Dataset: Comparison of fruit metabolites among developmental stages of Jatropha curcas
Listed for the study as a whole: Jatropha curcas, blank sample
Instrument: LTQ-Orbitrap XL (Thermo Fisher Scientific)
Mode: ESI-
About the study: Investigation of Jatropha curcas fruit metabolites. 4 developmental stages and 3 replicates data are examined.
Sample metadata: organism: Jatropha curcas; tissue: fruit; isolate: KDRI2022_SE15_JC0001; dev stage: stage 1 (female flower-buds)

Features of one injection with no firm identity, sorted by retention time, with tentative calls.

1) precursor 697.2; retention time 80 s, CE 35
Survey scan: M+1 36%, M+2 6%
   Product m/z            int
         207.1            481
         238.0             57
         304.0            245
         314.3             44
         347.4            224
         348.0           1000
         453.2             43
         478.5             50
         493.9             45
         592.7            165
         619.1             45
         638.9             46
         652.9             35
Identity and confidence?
[2M-H]- of C16H19N3O4S; a weak lead is Ampicillin, CC1(C)SC2C(NC(=O)C(N)c3ccccc3)C(=O)N2C1C(=O)O or something close to it. Another ion of the same compound would help confirm this. Estimated probability 0.69.

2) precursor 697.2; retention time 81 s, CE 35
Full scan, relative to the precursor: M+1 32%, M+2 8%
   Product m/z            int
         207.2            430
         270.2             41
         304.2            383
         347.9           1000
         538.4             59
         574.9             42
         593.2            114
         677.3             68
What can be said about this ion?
Ion formula probably C32H37N6O8S2-. Another ion of the same compound would help confirm this.

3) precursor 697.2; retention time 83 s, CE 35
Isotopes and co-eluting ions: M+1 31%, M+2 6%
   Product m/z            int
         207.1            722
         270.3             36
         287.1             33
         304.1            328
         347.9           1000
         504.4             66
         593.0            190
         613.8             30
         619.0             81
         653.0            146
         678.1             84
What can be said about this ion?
[2M-H]- of C16H19N3O4S; a weak lead is Ampicillin, CC1(C)SC2C(NC(=O)C(N)c3ccccc3)C(=O)N2C1C(=O)O or something close to it. Another ion of the same compound would help confirm this. Estimated probability 0.51.

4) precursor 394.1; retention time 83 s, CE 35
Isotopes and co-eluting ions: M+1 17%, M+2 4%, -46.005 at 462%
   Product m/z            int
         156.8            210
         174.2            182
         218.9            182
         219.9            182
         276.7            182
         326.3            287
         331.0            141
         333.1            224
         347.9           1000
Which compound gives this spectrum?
Ion formula probably C17H20N3O6S-. Another ion of the same compound would help confirm this.

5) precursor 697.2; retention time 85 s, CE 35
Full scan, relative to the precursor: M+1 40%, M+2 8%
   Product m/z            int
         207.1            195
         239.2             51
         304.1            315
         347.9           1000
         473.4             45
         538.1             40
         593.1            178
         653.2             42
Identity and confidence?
Ion formula probably C32H37N6O8S2-. Another ion of the same compound would help confirm this.

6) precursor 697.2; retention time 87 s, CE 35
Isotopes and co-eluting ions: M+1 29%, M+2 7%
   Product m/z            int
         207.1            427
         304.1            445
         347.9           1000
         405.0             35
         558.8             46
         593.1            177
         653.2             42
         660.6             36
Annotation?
Ion formula probably C32H37N6O8S2-. Another ion of the same compound would help confirm this. Estimated probability 0.64.

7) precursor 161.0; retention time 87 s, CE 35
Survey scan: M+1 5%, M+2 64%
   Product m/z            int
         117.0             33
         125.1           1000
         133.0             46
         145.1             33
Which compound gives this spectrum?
Ion formula probably C6H3Cl2O-. A better scan would help confirm this.

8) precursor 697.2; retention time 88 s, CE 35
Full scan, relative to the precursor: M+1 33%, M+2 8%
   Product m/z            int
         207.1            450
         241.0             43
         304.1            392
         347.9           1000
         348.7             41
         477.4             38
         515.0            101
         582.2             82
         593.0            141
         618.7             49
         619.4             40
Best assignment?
Ion formula probably C32H37N6O8S2-. Another ion of the same compound would help confirm this.

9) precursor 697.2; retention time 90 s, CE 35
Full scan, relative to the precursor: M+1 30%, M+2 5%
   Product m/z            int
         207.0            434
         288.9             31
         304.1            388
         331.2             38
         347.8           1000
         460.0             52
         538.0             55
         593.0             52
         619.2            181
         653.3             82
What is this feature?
Ion formula probably C32H37N6O8S2-. Another ion of the same compound would help confirm this. Estimated probability 0.68.

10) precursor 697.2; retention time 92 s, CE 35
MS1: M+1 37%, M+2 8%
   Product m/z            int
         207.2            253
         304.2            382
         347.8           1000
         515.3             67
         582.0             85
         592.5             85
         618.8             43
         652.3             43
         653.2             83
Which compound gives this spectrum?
Ion formula probably C32H37N6O8S2-. Another ion of the same compound would help confirm this.

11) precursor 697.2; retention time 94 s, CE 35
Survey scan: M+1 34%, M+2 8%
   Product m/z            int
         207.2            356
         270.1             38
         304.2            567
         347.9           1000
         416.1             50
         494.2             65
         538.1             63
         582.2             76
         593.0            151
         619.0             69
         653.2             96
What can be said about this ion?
Ion formula probably C32H37N6O8S2-. Another ion of the same compound would help confirm this.

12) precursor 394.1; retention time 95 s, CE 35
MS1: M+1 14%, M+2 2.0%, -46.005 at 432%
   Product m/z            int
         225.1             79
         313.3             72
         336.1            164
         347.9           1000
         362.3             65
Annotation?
Ion formula probably C17H20N3O6S-. Another ion of the same compound would help confirm this.

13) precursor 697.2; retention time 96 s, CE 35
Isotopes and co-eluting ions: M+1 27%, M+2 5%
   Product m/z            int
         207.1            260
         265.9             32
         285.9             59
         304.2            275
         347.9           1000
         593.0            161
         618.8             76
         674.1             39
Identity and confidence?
Ion formula probably C32H37N6O8S2-. Another ion of the same compound would help confirm this.

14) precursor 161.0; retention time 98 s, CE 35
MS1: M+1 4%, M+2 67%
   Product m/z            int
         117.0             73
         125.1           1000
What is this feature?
Ion formula probably C6H3Cl2O-. May be an in-source fragment.

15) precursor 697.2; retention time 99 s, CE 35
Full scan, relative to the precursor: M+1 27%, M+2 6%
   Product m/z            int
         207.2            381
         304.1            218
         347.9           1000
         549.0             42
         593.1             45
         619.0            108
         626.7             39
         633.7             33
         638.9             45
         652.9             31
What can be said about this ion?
[2M-H]- of C16H19N3O4S; a weak lead is Ampicillin, CC1(C)SC2C(NC(=O)C(N)c3ccccc3)C(=O)N2C1C(=O)O or something close to it. Another ion of the same compound would help confirm this. Estimated probability 0.60.

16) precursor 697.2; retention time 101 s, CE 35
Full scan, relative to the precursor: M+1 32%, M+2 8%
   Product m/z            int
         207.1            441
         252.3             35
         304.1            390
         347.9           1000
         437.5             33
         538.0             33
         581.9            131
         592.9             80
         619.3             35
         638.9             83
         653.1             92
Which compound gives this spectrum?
Ion formula probably C32H37N6O8S2-. Another ion of the same compound would help confirm this.

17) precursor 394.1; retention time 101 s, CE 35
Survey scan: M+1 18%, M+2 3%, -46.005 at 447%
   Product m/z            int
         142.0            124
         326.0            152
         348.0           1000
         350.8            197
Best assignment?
Ion formula probably C17H20N3O6S-. Another ion of the same compound would help confirm this.

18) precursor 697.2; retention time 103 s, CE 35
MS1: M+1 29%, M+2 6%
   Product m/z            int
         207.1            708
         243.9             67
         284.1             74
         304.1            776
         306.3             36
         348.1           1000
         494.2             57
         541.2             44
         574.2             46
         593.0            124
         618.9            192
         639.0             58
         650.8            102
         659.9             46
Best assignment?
[2M-H]- of C16H19N3O4S; a weak lead is Ampicillin, CC1(C)SC2C(NC(=O)C(N)c3ccccc3)C(=O)N2C1C(=O)O or something close to it. Another ion of the same compound would help confirm this. Estimated probability 0.63.

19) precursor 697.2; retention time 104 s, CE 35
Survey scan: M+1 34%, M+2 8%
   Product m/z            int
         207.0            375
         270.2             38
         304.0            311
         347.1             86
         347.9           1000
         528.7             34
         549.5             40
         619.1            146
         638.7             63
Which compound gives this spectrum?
Ion formula probably C32H37N6O8S2-. Another ion of the same compound would help confirm this.

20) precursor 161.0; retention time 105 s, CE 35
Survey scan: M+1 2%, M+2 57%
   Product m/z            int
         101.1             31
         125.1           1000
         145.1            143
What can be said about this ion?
Ion formula probably C6H3Cl2O-. May be an in-source fragment.

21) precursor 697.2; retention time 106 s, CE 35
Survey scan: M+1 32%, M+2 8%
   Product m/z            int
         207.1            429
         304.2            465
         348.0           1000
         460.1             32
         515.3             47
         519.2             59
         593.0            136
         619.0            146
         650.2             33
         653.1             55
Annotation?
[2M-H]- of C16H19N3O4S; probably Ampicillin, CC1(C)SC2C(NC(=O)C(N)c3ccccc3)C(=O)N2C1C(=O)O or a near isomer. Another ion of the same compound would help confirm this. Estimated probability 0.70.

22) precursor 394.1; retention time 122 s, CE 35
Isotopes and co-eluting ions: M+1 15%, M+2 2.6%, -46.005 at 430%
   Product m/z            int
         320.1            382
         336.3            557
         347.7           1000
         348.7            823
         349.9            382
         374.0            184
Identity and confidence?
Ion formula probably C17H20N3O6S-. Another ion of the same compound would help confirm this.
